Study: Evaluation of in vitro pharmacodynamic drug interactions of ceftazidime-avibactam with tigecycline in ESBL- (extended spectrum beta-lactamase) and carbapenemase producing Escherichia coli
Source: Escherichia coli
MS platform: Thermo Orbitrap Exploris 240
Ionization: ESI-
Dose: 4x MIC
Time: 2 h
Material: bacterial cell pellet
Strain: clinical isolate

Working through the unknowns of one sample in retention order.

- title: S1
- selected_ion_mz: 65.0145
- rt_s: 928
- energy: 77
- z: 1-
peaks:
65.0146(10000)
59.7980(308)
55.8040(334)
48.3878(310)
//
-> Ion formula C3HN2-; adduct and structure open. This scan alone may not settle the call.

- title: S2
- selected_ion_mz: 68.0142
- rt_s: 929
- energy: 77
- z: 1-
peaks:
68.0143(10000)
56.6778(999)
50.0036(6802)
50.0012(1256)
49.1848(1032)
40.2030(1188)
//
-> Ion C3H2NO-, likely [M-H]- of C3H3NO; structure open. (p = 0.97).
Structure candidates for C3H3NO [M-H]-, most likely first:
Acetyl cyanide, CC(=O)C#N (0.05)
Propiolamide, C#CC(N)=O (0.05)
2-aminocycloprop-2-en-1-one, Nc1cc1=O (0.04)
N-prop-2-ynylidenehydroxylamine, C#CC=NO (0.03)
none of these (0.83)
Peak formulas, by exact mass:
68.0143 precursor
50.0036 C3N- (H2O lost)

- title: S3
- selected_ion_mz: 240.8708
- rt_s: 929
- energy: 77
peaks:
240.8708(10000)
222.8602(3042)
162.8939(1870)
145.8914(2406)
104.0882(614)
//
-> Likely inorganic or metal-containing ion. This scan alone may not settle the call. (p = 0.78)

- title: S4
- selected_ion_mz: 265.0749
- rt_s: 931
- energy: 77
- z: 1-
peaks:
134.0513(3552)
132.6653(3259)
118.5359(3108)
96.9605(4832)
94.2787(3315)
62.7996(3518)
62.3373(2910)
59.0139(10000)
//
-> Ion formula probably C10H17O6S-. Much of the strong signal is not assigned to this ion.

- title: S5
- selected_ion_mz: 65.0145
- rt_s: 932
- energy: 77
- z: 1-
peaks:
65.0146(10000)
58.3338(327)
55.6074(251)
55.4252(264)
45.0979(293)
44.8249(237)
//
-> Ion formula probably C3HN2-. This scan alone may not settle the call.

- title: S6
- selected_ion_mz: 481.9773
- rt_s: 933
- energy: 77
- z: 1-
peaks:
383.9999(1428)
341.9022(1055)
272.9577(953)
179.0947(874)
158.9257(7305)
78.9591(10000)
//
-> Tentatively Cytidine triphosphate, Nc1ccn(C2OC(COP(=O)(O)OP(=O)(O)OP(=O)(O)O)C(O)C2O)c(=O)n1 (C9H16N3O14P3, [M-H]-). (p = 0.50).
Structure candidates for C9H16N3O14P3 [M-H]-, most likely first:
Cytidine triphosphate, Nc1ccn(C2OC(COP(=O)(O)OP(=O)(O)OP(=O)(O)O)C(O)C2O)c(=O)n1 (0.50)
Nc1nc(=O)n(C2CC(O)C(CO)O2)cc1OP(=O)(O)OP(=O)(O)OP(=O)(O)O (0.05)
N=c1ccn(C2CC(O)C(COP(=O)(O)OP(=O)(O)OP(=O)(O)O)O2)c(=O)n1O (0.04)
Nc1ccn(C2OC(CO)C(O)C2OP(=O)(O)OP(=O)(O)OP(=O)(O)O)c(=O)n1 (0.04)
none of these (0.37)
Peak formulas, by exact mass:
383.9999 C9H12N3O10P2- (H3PO4 lost)
272.9577 C5H7O9P2-
78.9591 O3P-

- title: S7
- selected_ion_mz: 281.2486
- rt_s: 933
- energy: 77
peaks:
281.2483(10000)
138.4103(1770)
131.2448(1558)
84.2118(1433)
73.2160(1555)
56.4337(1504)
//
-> Ion formula C18H33O2-; adduct and structure open. This scan alone may not settle the call.

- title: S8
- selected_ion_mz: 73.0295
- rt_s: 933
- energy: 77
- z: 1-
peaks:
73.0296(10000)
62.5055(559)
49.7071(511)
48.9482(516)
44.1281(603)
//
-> Ion formula C3H5O2-; adduct and structure open. This scan alone may not settle the call.

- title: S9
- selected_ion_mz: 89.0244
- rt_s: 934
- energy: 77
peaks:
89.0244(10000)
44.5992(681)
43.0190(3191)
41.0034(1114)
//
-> Ion formula C3H5O3-; adduct and structure open. (p = 1.00).
Peak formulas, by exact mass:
89.0244 precursor
43.0190 C2H3O- (CH2O2 lost)
41.0034 C2HO- (CH4O2 lost)

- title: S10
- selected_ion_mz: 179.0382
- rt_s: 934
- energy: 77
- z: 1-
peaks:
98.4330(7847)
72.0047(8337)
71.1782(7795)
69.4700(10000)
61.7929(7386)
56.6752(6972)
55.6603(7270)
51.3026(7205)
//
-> Ion formula probably C6H11O4S-. Another ion of the same compound would help confirm this. Much of the strong signal is not assigned to this ion.

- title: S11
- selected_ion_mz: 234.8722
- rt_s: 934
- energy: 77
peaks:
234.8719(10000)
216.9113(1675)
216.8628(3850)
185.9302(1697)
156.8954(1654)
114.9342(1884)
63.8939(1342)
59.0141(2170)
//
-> Likely inorganic or metal-containing ion. (p = 0.80)

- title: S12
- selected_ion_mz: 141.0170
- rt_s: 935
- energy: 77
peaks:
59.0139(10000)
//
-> Ion formula probably C4H6NaO4-. Another ion of the same compound would help confirm this. (p = 0.83).
Peak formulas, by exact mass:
59.0139 C2H3O2- (C2H3NaO2 lost)

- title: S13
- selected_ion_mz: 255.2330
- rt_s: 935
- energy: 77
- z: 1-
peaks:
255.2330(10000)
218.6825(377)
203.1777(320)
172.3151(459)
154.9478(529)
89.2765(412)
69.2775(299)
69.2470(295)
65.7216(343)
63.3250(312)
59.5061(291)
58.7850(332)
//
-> Ion formula C16H31O2-; adduct and structure open. This scan alone may not settle the call.

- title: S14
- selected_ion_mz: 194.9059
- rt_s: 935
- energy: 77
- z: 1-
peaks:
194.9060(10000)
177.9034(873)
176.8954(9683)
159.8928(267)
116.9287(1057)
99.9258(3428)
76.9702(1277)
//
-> Likely inorganic or metal-containing ion. (p = 0.80)

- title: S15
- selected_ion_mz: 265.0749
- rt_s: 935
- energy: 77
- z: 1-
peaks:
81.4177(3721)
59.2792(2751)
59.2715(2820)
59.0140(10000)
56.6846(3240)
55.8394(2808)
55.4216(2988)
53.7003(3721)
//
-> Ion formula C10H17O6S-; adduct and structure open. This scan alone may not settle the call. Much of the strong signal is not assigned to this ion.

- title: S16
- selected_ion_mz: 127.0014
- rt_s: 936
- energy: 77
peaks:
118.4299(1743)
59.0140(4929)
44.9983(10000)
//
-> Probably not a sample metabolite as such: salt cluster ion, C3H4O4Na-. (p = 0.97)

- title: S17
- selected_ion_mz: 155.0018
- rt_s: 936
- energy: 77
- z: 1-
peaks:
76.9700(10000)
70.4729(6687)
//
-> Ion formula probably C3H7O5S-. This scan alone may not settle the call. (p = 0.87).
Structure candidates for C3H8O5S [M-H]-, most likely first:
methyl 2,2-dihydroxyethanesulfonate, COS(=O)(=O)CC(O)O (0.07)
2-hydroxypropan-2-yl hydrogen sulfate, CC(C)(O)OS(=O)(=O)O (0.03)
none of these (0.90)
Peak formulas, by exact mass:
76.9700 CHO2S- (C2H6O3 lost)

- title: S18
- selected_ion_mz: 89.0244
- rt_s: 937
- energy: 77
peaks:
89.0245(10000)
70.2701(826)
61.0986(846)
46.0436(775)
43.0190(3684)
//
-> Ion formula C3H5O3-; adduct and structure open. (p = 1.00).
Peak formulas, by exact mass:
89.0245 precursor
43.0190 C2H3O- (CH2O2 lost)

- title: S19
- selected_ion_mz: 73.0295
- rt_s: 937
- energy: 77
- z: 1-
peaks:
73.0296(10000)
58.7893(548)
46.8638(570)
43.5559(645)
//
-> Ion formula C3H5O2-; adduct and structure open. This scan alone may not settle the call.

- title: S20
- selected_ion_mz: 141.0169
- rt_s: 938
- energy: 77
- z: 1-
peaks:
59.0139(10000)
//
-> Ion formula probably C4H6NaO4-. Another ion of the same compound would help confirm this. (p = 0.89).
Peak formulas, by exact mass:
59.0139 C2H3O2- (C2H3NaO2 lost)

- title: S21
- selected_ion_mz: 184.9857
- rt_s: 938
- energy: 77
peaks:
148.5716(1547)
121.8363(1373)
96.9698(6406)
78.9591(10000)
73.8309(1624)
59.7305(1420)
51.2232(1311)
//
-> Tentatively 3-phosphoglyceric acid, O=C(O)C(O)COP(=O)(O)O or a related isomer (C3H7O7P, [M-H]-). (p = 0.52).
Structure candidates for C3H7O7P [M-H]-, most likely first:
3-phosphoglyceric acid, O=C(O)C(O)COP(=O)(O)O (0.43)
2-phosphoglyceric acid, O=C(O)C(CO)OP(=O)(O)O (0.24)
(3-hydroperoxy-2-oxopropyl) dihydrogen phosphate, O=C(COO)COP(=O)(O)O (0.06)
none of these (0.27)
Peak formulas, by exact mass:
96.9698 H2O4P- (C3H4O3 lost)
78.9591 O3P-

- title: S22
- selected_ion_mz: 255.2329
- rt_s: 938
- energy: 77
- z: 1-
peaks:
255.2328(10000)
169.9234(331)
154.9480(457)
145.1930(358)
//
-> Ion formula C16H31O2-; adduct and structure open.

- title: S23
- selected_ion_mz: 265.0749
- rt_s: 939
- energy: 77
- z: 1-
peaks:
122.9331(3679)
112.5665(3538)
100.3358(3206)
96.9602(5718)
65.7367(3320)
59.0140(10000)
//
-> Ion formula probably C10H17O6S-. (p = 0.62).
Peak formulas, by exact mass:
96.9602 HO4S-
59.0140 C2H3O2-

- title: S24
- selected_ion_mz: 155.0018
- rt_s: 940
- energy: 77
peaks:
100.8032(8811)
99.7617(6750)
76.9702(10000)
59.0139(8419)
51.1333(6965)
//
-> Ion formula probably C3H7O5S-.

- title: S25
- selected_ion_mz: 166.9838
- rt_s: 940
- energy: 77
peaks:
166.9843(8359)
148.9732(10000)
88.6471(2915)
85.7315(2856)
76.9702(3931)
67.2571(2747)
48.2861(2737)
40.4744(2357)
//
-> Likely inorganic or metal-containing ion. (p = 0.80)
